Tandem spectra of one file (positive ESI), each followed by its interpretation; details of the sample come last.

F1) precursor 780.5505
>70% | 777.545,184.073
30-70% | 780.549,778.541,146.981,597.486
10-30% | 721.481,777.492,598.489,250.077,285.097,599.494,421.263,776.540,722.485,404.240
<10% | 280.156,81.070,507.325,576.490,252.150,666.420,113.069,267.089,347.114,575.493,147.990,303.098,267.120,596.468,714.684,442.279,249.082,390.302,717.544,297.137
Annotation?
Losses from the precursor: C3H9N to 721.481. Fragment formulas: 721.481 C41H70O8P+, 507.325 C29H48O5P+, 184.073 C5H15NO4P+, 81.070 C6H9+. Composition C44H79NO8P+; not identified further. Retention 12.3 min.

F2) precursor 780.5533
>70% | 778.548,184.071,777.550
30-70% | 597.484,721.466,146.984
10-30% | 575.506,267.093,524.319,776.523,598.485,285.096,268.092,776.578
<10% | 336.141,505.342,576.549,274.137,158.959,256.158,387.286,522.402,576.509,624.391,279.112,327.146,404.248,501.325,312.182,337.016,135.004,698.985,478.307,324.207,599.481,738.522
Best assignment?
Fragments: 575.506 C37H67O4+, 184.071 C5H15NO4P+, 146.984 C4H4O4P+. Ion formula probably C44H79NO8P+. Retention 12.3 min.

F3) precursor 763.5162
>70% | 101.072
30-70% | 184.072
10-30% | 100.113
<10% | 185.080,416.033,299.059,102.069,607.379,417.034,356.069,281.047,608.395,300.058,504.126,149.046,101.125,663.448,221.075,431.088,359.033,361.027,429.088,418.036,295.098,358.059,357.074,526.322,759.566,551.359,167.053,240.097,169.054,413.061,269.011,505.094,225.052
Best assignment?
By mass alone: 101.072 C4H9N2O+, 100.113 C6H14N+. Formula: undetermined. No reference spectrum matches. Retention 13.1 min.

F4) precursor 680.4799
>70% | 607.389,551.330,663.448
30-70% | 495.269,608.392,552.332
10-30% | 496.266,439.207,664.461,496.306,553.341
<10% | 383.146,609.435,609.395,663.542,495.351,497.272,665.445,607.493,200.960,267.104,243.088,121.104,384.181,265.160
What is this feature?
Losses from the precursor: NH3 to 663.448. Peaks explained: 607.389 C38H56O4P+, 551.330 C34H48O4P+. [M+NH4]+ of C42H63O4P; probably Tris(2,4-di-tert-butylphenyl)phosphate, CC(C)(C)c1ccc(OP(=O)(Oc2ccc(C(C)(C)C)cc2C(C)(C)C)Oc2ccc(C(C)(C)C)cc2C(C)(C)C)c(C(C)(C)C)c1 or a near isomer. Confidence 0.84. Retention 13.1 min.
Chance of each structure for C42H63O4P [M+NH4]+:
- 0.40 Tris(2,4-di-tert-butylphenyl)phosphate, CC(C)(C)c1ccc(OP(=O)(Oc2ccc(C(C)(C)C)cc2C(C)(C)C)Oc2ccc(C(C)(C)C)cc2C(C)(C)C)c(C(C)(C)C)c1
- 0.60 other

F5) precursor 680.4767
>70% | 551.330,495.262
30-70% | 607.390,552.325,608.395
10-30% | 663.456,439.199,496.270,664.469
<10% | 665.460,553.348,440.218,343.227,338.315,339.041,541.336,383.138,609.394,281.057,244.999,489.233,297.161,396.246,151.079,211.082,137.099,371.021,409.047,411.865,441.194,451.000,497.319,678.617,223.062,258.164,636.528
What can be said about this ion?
Fragment formulas: 607.390 C38H56O4P+, 552.325 C33H47NO4P+, 551.330 C34H48O4P+, 495.262 C30H40O4P+. Ion formula probably C42H67NO4P+. Confidence 0.86. Retention 13.0 min.

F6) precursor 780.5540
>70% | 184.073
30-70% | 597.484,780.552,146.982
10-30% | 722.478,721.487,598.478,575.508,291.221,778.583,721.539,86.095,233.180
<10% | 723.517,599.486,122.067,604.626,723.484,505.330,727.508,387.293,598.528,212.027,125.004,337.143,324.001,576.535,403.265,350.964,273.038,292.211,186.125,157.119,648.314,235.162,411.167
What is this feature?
Likely the lipid PC 36:5 (C44H78NO8P, [M+H]+). Confidence 0.82. Retention 13.0 min.

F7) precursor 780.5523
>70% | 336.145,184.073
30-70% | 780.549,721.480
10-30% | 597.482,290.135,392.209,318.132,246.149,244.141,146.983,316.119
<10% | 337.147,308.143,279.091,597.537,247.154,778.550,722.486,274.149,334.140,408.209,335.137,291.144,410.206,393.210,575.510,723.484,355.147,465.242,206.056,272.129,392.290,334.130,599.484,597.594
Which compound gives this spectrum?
Losses from the precursor: C3H9N to 721.480. Main product ions: 721.480 C41H70O8P+, 246.149 C15H20NO2+, 184.073 C5H15NO4P+, 146.983 C4H4O4P+. Ion formula probably C44H79NO8P+. Confidence 0.75. Retention 12.5 min.

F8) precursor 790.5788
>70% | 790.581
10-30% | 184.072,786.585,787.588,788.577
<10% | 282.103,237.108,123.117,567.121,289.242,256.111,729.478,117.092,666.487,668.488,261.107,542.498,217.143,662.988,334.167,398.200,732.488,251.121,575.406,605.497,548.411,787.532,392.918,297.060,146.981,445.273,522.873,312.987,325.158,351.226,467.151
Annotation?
By mass alone: 123.117 C9H15+, 117.092 C6H13O2+. Formula: undetermined. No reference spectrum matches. Retention 12.8 min.

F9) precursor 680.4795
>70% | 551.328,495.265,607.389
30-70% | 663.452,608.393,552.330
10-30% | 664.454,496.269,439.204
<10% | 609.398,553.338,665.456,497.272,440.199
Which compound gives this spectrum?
Losses from the precursor: NH3 to 663.452. Fragments: 607.389 C38H56O4P+, 551.328 C34H48O4P+, 495.265 C30H40O4P+. [M+NH4]+ of C42H63O4P; probably Tris(2,4-di-tert-butylphenyl)phosphate, CC(C)(C)c1ccc(OP(=O)(Oc2ccc(C(C)(C)C)cc2C(C)(C)C)Oc2ccc(C(C)(C)C)cc2C(C)(C)C)c(C(C)(C)C)c1 or a near isomer. Confidence 0.86. Retention 13.1 min.
Chance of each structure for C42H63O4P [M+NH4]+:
- 0.40 Tris(2,4-di-tert-butylphenyl)phosphate, CC(C)(C)c1ccc(OP(=O)(Oc2ccc(C(C)(C)C)cc2C(C)(C)C)Oc2ccc(C(C)(C)C)cc2C(C)(C)C)c(C(C)(C)C)c1
- 0.60 other

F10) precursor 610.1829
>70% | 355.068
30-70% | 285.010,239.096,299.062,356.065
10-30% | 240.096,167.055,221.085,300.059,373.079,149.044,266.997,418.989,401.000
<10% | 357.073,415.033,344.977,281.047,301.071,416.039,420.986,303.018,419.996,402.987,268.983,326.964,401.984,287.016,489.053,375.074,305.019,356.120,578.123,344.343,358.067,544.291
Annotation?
Likely siloxane background ion. A better scan would help confirm this. Confidence 0.93. Retention 12.7 min.

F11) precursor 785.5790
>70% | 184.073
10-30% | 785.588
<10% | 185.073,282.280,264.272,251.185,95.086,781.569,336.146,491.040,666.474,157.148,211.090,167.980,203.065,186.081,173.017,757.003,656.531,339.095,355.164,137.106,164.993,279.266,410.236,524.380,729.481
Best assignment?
Peaks explained: 282.280 C18H36NO+, 184.073 C5H15NO4P+. Ion formula probably C43H82N2O8P+. Confidence 0.89. Retention 12.9 min.

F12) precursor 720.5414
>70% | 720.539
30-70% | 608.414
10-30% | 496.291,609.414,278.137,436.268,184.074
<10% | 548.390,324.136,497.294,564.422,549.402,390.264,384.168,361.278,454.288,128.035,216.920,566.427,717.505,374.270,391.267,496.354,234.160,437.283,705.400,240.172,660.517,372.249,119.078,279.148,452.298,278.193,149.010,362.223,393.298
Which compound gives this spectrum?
Ranked ion formulas (unconfirmed): C42H74NO8+, score 0.40. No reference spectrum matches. Retention 12.3 min.

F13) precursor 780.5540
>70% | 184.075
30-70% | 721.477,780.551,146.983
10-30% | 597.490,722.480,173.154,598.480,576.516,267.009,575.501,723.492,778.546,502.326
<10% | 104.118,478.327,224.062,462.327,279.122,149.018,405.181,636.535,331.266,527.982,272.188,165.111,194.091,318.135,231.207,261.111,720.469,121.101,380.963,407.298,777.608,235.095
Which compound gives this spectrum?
Losses from the precursor: C3H9N to 721.477. Peaks explained: 722.480 C40H69NO8P+, 721.477 C41H70O8P+, 597.490 C39H65O4+, 184.075 C12H10NO+, 173.154 C10H21O2+, 146.983 C4H4O4P+. Likely the lipid PC 36:5 (C44H78NO8P, [M+H]+). Confidence 0.75. Retention 13.0 min.

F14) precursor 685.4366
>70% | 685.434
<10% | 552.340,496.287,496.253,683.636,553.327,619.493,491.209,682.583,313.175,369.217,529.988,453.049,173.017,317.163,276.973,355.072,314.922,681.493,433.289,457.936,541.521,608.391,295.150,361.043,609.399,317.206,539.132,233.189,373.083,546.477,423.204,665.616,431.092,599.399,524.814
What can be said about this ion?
Ion formula probably C42H63NaO4P+. This ion alone may not settle the call. Retention 13.0 min.

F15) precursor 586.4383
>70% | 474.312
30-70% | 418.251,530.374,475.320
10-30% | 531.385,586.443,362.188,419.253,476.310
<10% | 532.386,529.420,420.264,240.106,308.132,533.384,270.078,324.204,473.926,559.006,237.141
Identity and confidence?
Losses from the precursor: C4H8 to 530.374. Peaks explained: 530.374 C32H53NO3P+, 474.312 C28H45NO3P+, 420.264 C24H39NO3P+, 418.251 C24H37NO3P+, 362.188 C20H29NO3P+. C36H61NO3P+; most likely C36H60NO3P as [M+H]+. No structure assigned. Confidence 0.80. Retention 11.9 min.
Chance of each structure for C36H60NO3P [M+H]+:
- 0.11 CCCCN(CCCC)P(=O)(Oc1ccc(C(C)(C)C)cc1C(C)(C)C)Oc1ccc(C(C)(C)C)cc1C(C)(C)C (in silico)
- 0.03 CC(C)(C)c1cc(C(C)(C)C)c(OP(N)(=O)Oc2c(C(C)(C)C)cc(C(C)(C)C)cc2C(C)(C)C)c(C(C)(C)C)c1 (in silico)
- 0.86 other

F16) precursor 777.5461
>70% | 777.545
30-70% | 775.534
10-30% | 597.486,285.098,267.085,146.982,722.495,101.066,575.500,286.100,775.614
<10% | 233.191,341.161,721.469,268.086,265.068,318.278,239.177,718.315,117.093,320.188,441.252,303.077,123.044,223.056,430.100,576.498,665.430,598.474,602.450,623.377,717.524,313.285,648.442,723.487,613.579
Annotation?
Losses from the precursor: C2H4O2 to 717.524, C6H12O6 to 597.486. Formula: undetermined. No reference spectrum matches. Retention 12.1 min.

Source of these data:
Organism: Homo sapiens
Mass spectrometer: maXis
Study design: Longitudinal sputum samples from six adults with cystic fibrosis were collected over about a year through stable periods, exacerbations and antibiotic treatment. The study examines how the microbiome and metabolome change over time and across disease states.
Sample metadata: method: Bruker maXis Impact II, C18 reversed-phase LC-MS/MS; extract: ethyl acetate and methanol; clinical group: cystic fibrosis; material: sputum
Study: Longitudinal CF Sputum Samples
Accession: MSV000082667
